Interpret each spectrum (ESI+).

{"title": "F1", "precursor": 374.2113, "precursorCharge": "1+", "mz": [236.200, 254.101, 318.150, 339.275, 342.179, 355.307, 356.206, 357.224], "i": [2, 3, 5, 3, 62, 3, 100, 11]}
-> Ion formula probably C22H29FNO3+. RT 15.8 min.

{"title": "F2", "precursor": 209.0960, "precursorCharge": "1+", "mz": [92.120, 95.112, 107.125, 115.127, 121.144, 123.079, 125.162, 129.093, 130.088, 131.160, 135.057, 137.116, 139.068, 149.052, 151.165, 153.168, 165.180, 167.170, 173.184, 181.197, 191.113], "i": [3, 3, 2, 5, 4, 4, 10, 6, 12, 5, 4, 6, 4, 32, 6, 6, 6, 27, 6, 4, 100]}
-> The ion is C15H13O+. This scan alone may not settle the call. Much of the strong signal is not assigned to this ion. RT 15.7 min.

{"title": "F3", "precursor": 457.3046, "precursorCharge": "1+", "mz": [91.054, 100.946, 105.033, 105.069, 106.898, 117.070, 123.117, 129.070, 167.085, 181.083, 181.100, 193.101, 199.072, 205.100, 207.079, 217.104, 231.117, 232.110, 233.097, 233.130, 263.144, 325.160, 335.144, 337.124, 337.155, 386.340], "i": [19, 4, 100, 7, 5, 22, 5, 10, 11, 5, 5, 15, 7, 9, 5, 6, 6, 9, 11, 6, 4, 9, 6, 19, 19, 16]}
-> By mass alone: 129.070 C10H9+, 123.117 C9H15+, 117.070 C9H9+, 105.069 C8H9+, 91.054 C7H7+. Candidate ion formulas, none certain: C27H41N2O4+ 0.24. RT 15.8 min.

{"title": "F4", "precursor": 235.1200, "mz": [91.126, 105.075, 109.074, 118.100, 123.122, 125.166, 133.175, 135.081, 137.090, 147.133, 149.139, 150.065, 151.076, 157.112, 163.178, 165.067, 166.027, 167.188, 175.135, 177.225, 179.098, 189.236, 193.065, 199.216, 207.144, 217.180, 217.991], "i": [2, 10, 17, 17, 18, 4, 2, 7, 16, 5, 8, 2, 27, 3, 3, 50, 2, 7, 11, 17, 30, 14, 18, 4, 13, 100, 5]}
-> By mass alone: 149.139 C5H17N4O+. RT 15.7 min.

{"title": "F5", "precursor": 345.1853, "precursorCharge": "1+", "mz": [91.054, 105.034, 105.070, 107.049, 117.070, 129.070, 131.086, 133.065, 145.065, 147.080, 193.101, 205.101, 209.096, 209.133, 223.112, 233.133, 249.091, 249.128, 251.143, 267.138, 345.183], "i": [10, 33, 9, 3, 8, 5, 100, 13, 7, 10, 5, 2, 4, 2, 10, 16, 2, 2, 20, 5, 18], "annotation": ["C7H7+", "C7H5O+", "C8H9+", "", "C9H9+", "C10H9+", "C10H11+", "C9H9O+", "C10H9O+", "C10H11O+", "C15H13+", "", "C15H13O+", "", "C16H15O+", "C18H17+", "", "", "C18H19O+ (C6H6O lost)", "C18H19O2+ (C6H6 lost)", "C24H25O2+ precursor"]}
-> Ion formula probably C24H25O2+. Estimated probability 0.84. RT 15.4 min.

{"title": "F6", "precursor": 341.1535, "precursorCharge": "1+", "mz": [91.054, 105.034, 105.070, 117.070, 147.080, 191.086, 193.101, 205.101, 217.101, 219.117, 221.096, 222.128, 237.091, 245.096, 247.112, 305.133, 323.143, 341.150], "i": [8, 100, 7, 7, 21, 4, 6, 3, 3, 7, 54, 4, 6, 2, 10, 2, 5, 9], "annotation": ["C7H7+", "C7H5O+", "C8H9+", "C9H9+", "C10H11O+", "C15H11+", "C15H13+", "", "", "C17H15+", "C16H13O+", "", "C16H13O2+", "", "C18H15O+ (C6H6O lost)", "", "C24H19O+ (H2O lost)", "C24H21O2+ precursor"]}
-> Ion formula probably C24H21O2+. Estimated probability 0.86. RT 15.6 min.

{"title": "F7", "precursor": 267.1719, "precursorCharge": "1+", "mz": [98.984, 105.034, 147.044, 147.080, 155.047, 211.075, 211.110, 252.110], "i": [100, 5, 9, 3, 9, 3, 2, 3], "annotation": ["H4O4P+", "", "", "", "C4H12O4P+", "", "", ""]}
-> [M+H]+ of C12H27O4P, probably Tributyl phosphate, CCCCOP(=O)(OCCCC)OCCCC. Likely class: Organic phosphoric acids and derivatives. Estimated probability 0.89. RT 15.7 min.
Candidates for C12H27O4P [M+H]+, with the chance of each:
  Tributyl phosphate, CCCCOP(=O)(OCCCC)OCCCC: 89%
  not listed: 11%

{"title": "F8", "precursor": 327.1700, "precursorCharge": "1+", "mz": [91.054, 98.984, 105.033, 105.070, 107.049, 117.070, 129.070, 145.065, 167.085, 179.085, 181.101, 193.101, 205.101, 207.117, 209.096, 217.101, 221.097, 223.112, 231.117, 249.128, 281.132, 309.166, 327.174], "i": [53, 5, 100, 18, 4, 11, 18, 4, 5, 2, 3, 4, 22, 17, 3, 2, 3, 11, 8, 5, 4, 3, 12], "annotation": ["C7H7+", "", "C7H5O+", "C8H9+", "C7H7O+", "C9H9+", "C10H9+", "", "C13H11+", "", "", "C15H13+", "C16H13+", "C16H15+", "", "", "", "C16H15O+", "C18H15+ (CH8N2O3 lost)", "C18H17O+ (CH6N2O2 lost)", "", "", "C19H23N2O3+ precursor"]}
-> Ion formula probably C19H23N2O3+. Estimated probability 0.88. RT 15.7 min.

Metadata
Species: Homo sapiens
Acquired on: LTQ Orbitrap Velos
Treatment: icMERS-CoV infection
Method: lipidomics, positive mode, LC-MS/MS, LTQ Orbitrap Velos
Material: primary human airway epithelial cells
Extract: MPLEx chloroform/methanol, lipid phase
Time: 12 h
Project: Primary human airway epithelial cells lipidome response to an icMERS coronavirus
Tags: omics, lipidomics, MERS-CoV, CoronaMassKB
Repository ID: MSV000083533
